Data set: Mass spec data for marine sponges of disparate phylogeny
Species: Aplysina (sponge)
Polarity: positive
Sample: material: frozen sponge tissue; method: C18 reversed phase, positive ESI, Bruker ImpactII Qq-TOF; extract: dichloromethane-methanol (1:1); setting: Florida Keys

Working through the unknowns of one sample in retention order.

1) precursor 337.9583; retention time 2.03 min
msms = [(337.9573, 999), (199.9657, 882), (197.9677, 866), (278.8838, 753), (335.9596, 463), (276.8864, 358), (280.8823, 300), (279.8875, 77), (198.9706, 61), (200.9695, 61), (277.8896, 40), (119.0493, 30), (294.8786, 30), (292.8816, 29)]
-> Reads as inorganic or metal-containing ion. Estimated probability 0.80.

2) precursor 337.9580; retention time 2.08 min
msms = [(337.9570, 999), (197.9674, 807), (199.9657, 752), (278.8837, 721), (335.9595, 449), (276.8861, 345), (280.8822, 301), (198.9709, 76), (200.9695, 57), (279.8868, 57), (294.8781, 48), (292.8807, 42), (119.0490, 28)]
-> Reads as inorganic or metal-containing ion. Estimated probability 0.80.

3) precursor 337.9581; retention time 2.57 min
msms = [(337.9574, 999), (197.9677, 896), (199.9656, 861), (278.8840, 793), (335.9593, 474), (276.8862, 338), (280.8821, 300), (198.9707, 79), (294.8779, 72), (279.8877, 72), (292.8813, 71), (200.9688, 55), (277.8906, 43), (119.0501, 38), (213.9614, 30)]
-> Reads as inorganic or metal-containing ion. Estimated probability 0.80.

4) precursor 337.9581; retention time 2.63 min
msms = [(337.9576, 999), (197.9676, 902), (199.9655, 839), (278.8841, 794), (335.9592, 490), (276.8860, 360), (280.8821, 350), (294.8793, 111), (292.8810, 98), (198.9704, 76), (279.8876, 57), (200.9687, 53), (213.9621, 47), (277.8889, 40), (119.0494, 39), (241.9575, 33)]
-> Reads as inorganic or metal-containing ion. Estimated probability 0.80.

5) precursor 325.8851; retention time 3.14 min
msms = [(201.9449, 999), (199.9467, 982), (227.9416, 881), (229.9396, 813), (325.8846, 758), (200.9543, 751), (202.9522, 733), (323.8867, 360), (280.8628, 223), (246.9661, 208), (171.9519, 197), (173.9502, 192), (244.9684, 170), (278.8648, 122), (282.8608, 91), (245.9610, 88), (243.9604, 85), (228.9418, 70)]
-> Reads as inorganic or metal-containing ion. Estimated probability 0.80.

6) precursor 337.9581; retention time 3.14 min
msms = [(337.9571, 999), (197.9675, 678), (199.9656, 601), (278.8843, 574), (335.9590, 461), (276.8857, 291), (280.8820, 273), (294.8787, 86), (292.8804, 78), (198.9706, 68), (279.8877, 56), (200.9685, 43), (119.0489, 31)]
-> Reads as inorganic or metal-containing ion. Estimated probability 0.80.

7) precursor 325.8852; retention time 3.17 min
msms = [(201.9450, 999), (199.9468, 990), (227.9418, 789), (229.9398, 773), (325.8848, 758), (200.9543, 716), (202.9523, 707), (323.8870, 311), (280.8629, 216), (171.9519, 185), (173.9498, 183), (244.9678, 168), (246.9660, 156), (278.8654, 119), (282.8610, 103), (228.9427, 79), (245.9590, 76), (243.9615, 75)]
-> Reads as inorganic or metal-containing ion. Estimated probability 0.80.

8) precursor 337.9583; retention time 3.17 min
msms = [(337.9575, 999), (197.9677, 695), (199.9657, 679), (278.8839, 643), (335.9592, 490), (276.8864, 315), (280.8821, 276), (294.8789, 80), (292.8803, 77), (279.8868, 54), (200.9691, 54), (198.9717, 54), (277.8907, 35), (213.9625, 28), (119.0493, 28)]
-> Reads as inorganic or metal-containing ion. Estimated probability 0.80.

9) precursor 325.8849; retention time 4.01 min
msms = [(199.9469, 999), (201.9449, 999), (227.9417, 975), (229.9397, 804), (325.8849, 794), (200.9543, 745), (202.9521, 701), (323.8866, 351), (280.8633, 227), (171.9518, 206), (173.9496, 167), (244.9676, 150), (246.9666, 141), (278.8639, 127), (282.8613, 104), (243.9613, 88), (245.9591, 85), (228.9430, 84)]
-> Reads as inorganic or metal-containing ion. Estimated probability 0.80.

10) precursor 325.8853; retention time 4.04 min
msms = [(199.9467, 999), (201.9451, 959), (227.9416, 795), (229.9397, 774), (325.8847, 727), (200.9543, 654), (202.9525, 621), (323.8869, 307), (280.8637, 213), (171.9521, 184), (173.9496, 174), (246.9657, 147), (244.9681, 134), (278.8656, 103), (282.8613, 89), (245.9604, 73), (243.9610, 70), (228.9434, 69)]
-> Reads as inorganic or metal-containing ion. Estimated probability 0.80.

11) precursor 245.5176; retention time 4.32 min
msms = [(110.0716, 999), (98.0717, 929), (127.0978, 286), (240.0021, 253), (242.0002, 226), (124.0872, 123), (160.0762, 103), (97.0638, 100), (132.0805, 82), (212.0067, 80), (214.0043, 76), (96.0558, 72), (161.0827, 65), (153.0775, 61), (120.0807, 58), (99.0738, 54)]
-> No formula scored well. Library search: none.

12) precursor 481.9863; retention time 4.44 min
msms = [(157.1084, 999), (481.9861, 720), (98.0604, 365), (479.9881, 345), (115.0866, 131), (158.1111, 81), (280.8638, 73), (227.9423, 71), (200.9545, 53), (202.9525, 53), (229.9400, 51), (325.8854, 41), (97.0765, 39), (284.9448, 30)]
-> Fragments with one fitting formula: 157.1084 C6H13N4O+, 115.0866 C5H11N2O+, 98.0604 C5H8NO+. No formula scored well. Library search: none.

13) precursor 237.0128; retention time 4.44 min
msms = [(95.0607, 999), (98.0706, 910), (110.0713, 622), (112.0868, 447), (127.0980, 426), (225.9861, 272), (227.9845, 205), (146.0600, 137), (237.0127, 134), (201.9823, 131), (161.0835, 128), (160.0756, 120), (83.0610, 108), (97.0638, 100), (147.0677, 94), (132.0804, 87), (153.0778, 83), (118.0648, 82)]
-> No formula scored well. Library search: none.

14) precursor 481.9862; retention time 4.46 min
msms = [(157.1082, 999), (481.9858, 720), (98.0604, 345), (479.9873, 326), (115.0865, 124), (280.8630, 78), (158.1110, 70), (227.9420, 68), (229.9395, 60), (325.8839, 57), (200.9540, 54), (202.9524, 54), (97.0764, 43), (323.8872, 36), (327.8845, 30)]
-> Fragments with one fitting formula: 157.1082 C6H13N4O+, 115.0865 C5H11N2O+, 98.0604 C5H8NO+. No formula scored well. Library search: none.

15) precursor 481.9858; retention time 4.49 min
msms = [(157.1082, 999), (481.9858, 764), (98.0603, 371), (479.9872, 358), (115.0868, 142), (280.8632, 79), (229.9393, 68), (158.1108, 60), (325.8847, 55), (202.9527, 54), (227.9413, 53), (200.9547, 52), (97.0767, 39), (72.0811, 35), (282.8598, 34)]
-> Fragments with one fitting formula: 157.1082 C6H13N4O+, 115.0868 C5H11N2O+, 98.0603 C5H8NO+. No formula scored well. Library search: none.

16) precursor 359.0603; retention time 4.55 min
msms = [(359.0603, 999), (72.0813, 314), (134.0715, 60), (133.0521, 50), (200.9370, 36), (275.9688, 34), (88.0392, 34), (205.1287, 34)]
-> Fragments with one fitting formula: 134.0715 C7H8N3+, 88.0392 C3H6NO2+, 72.0813 C4H10N+. Formula candidates: C16H12FN4O3S+ 0.09. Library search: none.

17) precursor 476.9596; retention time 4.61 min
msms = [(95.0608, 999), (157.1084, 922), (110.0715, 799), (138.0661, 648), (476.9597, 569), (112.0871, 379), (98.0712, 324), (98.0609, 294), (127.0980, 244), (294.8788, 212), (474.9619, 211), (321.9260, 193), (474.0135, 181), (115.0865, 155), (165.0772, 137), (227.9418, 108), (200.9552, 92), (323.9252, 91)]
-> Fragments with one fitting formula: 157.1084 C6H13N4O+, 138.0661 C6H8N3O+, 127.0980 C5H11N4+, 115.0865 C5H11N2O+, 112.0871 C5H10N3+, 110.0715 C5H8N3+, 98.0712 C4H8N3+, 95.0608 C5H7N2+. Commonly read as 110.0715 (histidine immonium), though other structures fit. No formula scored well. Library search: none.

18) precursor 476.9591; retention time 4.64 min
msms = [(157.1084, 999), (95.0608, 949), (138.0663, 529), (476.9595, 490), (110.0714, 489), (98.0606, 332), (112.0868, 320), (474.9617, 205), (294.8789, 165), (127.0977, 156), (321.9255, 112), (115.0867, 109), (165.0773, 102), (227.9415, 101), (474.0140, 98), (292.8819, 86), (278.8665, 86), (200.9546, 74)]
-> Fragments with one fitting formula: 157.1084 C6H13N4O+, 138.0663 C6H8N3O+, 127.0977 C5H11N4+, 115.0867 C5H11N2O+, 112.0868 C5H10N3+, 110.0714 C5H8N3+, 98.0606 C5H8NO+, 95.0608 C5H7N2+. Commonly read as 110.0714 (histidine immonium), though other structures fit. No formula scored well. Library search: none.

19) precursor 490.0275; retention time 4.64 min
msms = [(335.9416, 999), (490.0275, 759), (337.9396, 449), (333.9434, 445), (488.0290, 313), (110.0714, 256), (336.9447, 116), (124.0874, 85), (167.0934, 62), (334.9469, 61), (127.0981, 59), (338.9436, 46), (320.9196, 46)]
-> Reads as inorganic or metal-containing ion. Estimated probability 0.80.

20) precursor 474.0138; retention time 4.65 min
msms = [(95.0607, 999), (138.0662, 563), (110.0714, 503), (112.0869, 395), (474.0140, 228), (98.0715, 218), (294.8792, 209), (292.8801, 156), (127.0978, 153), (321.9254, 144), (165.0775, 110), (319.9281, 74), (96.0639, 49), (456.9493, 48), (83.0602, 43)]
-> Fragments with one fitting formula: 138.0662 C6H8N3O+, 127.0978 C5H11N4+, 112.0869 C5H10N3+, 110.0714 C5H8N3+, 98.0715 C4H8N3+, 95.0607 C5H7N2+. Commonly read as 110.0714 (histidine immonium), though other structures fit. No formula scored well. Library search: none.

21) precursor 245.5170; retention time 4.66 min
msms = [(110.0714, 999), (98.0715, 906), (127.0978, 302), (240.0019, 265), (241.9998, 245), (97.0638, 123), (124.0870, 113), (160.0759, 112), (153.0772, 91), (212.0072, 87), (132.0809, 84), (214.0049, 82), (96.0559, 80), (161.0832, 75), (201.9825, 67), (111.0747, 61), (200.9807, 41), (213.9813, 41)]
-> No formula scored well. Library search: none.

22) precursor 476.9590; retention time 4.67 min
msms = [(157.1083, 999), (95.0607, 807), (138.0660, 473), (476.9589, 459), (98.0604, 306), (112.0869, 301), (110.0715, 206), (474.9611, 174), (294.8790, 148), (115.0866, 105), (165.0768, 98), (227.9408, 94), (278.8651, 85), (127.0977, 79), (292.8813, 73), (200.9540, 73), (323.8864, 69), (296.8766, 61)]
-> Fragments with one fitting formula: 157.1083 C6H13N4O+, 138.0660 C6H8N3O+, 127.0977 C5H11N4+, 115.0866 C5H11N2O+, 112.0869 C5H10N3+, 110.0715 C5H8N3+, 98.0604 C5H8NO+, 95.0607 C5H7N2+. Commonly read as 110.0715 (histidine immonium), though other structures fit. No formula scored well. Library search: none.

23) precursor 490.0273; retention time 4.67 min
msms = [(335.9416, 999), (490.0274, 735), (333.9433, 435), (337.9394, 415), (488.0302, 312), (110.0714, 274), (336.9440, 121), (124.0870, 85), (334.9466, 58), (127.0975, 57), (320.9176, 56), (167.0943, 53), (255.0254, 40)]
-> Reads as inorganic or metal-containing ion. Estimated probability 0.80.

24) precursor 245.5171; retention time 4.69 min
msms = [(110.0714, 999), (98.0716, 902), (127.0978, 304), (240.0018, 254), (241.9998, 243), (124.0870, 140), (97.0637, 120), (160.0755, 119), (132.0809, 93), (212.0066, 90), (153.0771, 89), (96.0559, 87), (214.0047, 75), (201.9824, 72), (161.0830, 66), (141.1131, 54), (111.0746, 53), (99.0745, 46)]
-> No formula scored well. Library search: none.

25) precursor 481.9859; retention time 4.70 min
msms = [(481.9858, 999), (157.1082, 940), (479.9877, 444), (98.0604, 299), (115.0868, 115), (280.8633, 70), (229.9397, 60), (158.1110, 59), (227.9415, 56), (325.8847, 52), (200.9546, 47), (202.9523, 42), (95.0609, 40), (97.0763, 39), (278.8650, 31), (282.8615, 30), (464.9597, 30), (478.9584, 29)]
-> Fragments with one fitting formula: 157.1082 C6H13N4O+, 115.0868 C5H11N2O+, 98.0604 C5H8NO+. No formula scored well. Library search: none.
